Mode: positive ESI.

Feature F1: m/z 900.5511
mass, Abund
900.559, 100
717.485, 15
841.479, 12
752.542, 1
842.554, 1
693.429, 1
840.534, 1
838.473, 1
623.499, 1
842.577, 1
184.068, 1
Likely the lipid PC 44:12 (C52H80NO8P, [M+Na]+). Estimated probability 0.74. tR 5.7 min.
Assigned peaks: 841.479 C49H71NaO8P+; 900.559 C52H80NNaO8P+ precursor

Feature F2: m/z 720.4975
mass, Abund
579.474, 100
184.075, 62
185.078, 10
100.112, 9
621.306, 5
The ion is C41H71NO7P+. tR 5.7 min.

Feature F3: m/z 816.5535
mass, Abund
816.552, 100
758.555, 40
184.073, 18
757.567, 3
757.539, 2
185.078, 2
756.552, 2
Best ion formula, uncertain: C47H79NO8P+. tR 5.7 min.

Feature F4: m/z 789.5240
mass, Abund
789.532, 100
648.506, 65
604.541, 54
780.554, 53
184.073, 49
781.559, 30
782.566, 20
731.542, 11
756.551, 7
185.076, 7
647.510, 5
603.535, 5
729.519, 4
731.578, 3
Best ion formula, uncertain: C45H75NO8P+. What was isolated is the M+1 isotope of that ion. Estimated probability 0.54. tR 6.0 min.

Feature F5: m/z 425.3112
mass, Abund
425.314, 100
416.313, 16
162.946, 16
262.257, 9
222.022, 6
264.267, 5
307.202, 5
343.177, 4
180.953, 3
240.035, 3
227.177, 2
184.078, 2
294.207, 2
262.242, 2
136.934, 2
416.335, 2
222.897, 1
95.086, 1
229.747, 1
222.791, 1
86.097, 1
By mass alone: 95.086 C7H11+, 86.097 C5H12N+. No confident formula. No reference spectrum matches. tR 7.4 min.

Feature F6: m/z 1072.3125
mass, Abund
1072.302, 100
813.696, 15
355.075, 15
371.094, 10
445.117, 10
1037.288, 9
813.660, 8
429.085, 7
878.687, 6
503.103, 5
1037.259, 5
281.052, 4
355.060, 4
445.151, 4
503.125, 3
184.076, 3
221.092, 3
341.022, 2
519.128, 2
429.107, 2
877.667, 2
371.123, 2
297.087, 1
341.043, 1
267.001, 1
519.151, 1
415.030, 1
Likely siloxane background ion. This scan alone may not settle the call. Estimated probability 0.92. tR 7.8 min.

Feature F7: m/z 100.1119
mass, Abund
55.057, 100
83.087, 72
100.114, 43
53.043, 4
The ion is C6H14N+. tR 8.6 min.

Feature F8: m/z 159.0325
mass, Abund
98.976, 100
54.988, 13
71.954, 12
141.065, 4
Likely inorganic or metal-containing ion. Estimated probability 0.80. tR 8.9 min.

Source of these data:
Sample origin: Homo sapiens
Method: positive mode QTOF
Clinical group: healthy control
Material: fasted plasma
Project: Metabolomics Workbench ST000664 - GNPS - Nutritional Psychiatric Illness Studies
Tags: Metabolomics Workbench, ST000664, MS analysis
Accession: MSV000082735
